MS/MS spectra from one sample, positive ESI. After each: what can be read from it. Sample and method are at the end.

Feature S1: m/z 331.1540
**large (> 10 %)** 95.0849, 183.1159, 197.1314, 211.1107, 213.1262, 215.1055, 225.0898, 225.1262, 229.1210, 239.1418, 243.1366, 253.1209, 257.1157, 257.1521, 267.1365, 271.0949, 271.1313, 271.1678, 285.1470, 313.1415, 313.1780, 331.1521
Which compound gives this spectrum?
Neutral losses: CH2O2 to 285.1470, C2H4O2 to 271.1313, CH2O2 + H2O to 267.1365, C2H2O3 to 257.1521. The ion is C19H23O5+. tR 387 s.

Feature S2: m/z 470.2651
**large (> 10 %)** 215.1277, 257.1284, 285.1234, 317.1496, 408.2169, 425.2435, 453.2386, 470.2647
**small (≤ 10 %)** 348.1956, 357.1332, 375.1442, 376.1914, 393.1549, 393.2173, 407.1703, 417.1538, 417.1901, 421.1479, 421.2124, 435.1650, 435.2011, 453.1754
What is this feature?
Neutral losses: NH3 to 453.2386, CH3NO to 425.2435. Main product ions: 408.2169 C25H30NO4+, 215.1277 C11H19O4+. Ion formula probably C26H36N3O5+. tR 407 s.

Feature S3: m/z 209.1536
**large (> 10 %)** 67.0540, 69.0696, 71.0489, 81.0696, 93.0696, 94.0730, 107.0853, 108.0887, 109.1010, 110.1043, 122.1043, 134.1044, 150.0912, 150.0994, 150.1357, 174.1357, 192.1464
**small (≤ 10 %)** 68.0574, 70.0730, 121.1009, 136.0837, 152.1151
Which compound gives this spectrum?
Assigned ions: 109.1010 C8H13+, 107.0853 C8H11+, 69.0696 C5H9+, 67.0540 C5H7+. Ion formula probably C13H21O2+. Much of the strong signal is not assigned to this ion. tR 399 s.

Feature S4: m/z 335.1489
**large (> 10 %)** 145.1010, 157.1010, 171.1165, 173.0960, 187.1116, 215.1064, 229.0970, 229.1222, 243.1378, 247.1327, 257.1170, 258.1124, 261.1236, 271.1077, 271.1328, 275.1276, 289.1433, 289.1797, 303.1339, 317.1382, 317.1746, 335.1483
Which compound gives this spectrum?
Neutral losses: H2O to 317.1382, CH2O2 to 289.1433, C2H4O2 to 275.1276, CH2O2 + H2O to 271.1328. Ion formula probably C18H23O6+. tR 403 s.

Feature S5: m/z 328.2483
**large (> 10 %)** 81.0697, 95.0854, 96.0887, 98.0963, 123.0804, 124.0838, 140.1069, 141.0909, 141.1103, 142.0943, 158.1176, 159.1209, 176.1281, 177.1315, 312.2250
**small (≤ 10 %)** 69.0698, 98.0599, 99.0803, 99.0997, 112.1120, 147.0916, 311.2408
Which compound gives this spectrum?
[M+H]+ of C18H33NO4; a weak lead is CC(C)CC1NC(=O)CCCCCCCC(C)OC(=O)CC1O or something close to it. tR 406 s.

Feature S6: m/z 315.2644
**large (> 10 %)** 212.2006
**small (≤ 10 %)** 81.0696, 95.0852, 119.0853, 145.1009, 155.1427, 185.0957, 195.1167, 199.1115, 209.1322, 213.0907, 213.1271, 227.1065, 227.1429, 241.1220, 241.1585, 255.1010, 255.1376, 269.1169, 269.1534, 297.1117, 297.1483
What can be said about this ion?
Tentatively 2-[3-(decanoylamino)propyl-dimethylazaniumyl]acetate, CCCCCCCCCC(=O)NCCC[N+](C)(C)CC(=O)[O-] (C17H34N2O3, [M+H]+). tR 396 s.
Possible structures for C17H34N2O3 [M+H]+ (probability): 2-[3-(decanoylamino)propyl-dimethylazaniumyl]acetate, CCCCCCCCCC(=O)NCCC[N+](C)(C)CC(=O)[O-]: 0.68 | something else: 0.32

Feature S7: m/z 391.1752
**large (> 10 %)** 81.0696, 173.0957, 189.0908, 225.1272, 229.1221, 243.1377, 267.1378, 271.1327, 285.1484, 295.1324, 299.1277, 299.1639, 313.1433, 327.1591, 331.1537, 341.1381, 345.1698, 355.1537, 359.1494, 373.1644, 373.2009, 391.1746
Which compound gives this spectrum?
Neutral losses: H2O to 373.1644, CH2O2 to 345.1698, C2H4O2 to 331.1537, CH2O2 + H2O to 327.1591. C21H27O7+; most likely C21H26O7 as [M+H]+. No structure assigned. tR 408 s.

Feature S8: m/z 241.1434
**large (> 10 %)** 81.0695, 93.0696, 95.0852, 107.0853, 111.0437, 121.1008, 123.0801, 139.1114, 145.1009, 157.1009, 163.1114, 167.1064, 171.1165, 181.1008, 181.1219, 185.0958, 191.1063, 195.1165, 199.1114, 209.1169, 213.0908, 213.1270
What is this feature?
Neutral losses: CH4O to 209.1169, C2H4O2 to 181.1219, C6H10O4 to 95.0852. Assigned ions: 209.1169 C12H17O3+, 163.1114 C11H15O+, 139.1114 C9H15O+, 121.1008 C9H13+, 111.0437 C6H7O2+, 93.0696 C7H9+. Ion formula probably C13H21O4+. tR 407 s.

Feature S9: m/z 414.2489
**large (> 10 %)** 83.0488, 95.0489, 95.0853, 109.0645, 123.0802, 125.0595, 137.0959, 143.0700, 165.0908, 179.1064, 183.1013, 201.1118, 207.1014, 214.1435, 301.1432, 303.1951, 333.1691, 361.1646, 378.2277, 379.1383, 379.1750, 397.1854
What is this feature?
Neutral losses: 2 H2O to 378.2277. Fragment formulas: 201.1118 C10H17O4+, 183.1013 C10H15O3+, 165.0908 C10H13O2+. C21H36NO7+; most likely C21H35NO7 as [M+H]+. No structure assigned. tR 394 s.

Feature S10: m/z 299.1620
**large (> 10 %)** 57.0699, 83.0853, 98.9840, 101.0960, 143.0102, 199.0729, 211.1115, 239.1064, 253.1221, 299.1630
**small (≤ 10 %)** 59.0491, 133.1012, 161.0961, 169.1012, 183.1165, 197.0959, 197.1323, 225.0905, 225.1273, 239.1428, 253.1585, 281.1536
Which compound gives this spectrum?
Tentatively Bis(2-butoxyethyl) hydrogen phosphate, CCCCOCCOP(=O)(O)OCCOCCCC (C12H27O6P, [M+H]+). Class: Organic phosphoric acids and derivatives. tR 394 s.
Possible structures for C12H27O6P [M+H]+ (probability): Bis(2-butoxyethyl) hydrogen phosphate, CCCCOCCOP(=O)(O)OCCOCCCC: 0.56 | bis[2-(2-methylpropoxy)ethyl] hydrogen phosphate, CC(C)COCCOP(=O)(O)OCCOCC(C)C: 0.04 | something else: 0.40

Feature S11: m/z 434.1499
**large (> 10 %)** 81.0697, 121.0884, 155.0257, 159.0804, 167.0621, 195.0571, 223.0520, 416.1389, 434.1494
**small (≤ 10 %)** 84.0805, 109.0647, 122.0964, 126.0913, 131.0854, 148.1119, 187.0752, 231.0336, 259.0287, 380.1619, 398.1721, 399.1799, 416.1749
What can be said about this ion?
Neutral losses: H2O to 416.1389. Fragments with one fitting formula: 148.1119 C10H14N+, 131.0854 C10H11+, 126.0913 C7H12NO+, 122.0964 C8H12N+, 109.0647 C7H9O+, 84.0805 C5H10N+, 81.0697 C6H9+. Ranked ion formulas (unconfirmed): C20H30Cl2NO5+ 0.18. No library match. tR 393 s.

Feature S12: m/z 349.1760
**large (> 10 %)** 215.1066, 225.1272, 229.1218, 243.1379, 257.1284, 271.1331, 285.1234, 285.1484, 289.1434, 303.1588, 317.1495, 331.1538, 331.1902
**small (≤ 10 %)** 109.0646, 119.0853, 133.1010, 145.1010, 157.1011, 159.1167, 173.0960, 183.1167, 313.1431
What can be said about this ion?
Neutral losses: CH4O to 317.1495. Fragment formulas: 317.1495 C17H21N2O4+, 289.1434 C17H21O4+, 285.1234 C16H17N2O3+, 271.1331 C17H19O3+, 257.1284 C15H17N2O2+, 229.1218 C15H17O2+. C18H25N2O5+; most likely C18H24N2O5 as [M+H]+. No structure assigned. tR 401 s.

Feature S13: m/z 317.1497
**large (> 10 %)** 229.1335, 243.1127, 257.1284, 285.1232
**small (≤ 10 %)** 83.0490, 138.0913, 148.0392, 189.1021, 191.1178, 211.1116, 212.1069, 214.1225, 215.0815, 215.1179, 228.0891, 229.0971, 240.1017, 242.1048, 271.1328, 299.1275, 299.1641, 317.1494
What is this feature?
Neutral losses: CH4O to 285.1232, C2H4O2 to 257.1284. Peaks explained: 285.1232 C16H17N2O3+, 257.1284 C15H17N2O2+, 243.1127 C14H15N2O2+, 229.1335 C14H17N2O+, 212.1069 C14H14NO+. C17H21N2O4+; most likely C17H20N2O4 as [M+H]+. No structure assigned. tR 399 s.

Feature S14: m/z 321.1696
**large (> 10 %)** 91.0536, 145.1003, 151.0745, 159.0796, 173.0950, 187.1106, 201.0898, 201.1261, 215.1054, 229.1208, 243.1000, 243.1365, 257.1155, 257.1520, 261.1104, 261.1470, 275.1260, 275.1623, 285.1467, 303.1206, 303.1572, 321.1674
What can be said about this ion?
Neutral losses: C2H4O2 to 261.1470, CH2O2 + H2O to 257.1520. Fragments: 187.1106 C13H15O+, 91.0536 C7H7+. C18H25O5+; most likely C18H24O5 as [M+H]+. No structure assigned. tR 389 s.

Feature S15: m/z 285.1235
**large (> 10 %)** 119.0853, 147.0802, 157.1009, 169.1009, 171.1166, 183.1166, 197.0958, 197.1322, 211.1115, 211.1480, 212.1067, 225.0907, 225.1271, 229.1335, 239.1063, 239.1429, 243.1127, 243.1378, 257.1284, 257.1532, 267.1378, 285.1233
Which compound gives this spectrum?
Neutral losses: CO to 257.1284, C2H2O to 243.1127. Fragments with one fitting formula: 171.1166 C13H15+, 169.1009 C13H13+, 157.1009 C12H13+, 119.0853 C9H11+. Ranked ion formulas (unconfirmed): C16H17N2O3+ 0.55. The first would be C16H16N2O3 as [M+H]+. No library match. tR 401 s.

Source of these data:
Mass spectrometer: Orbitrap Fusion Lumos
Method: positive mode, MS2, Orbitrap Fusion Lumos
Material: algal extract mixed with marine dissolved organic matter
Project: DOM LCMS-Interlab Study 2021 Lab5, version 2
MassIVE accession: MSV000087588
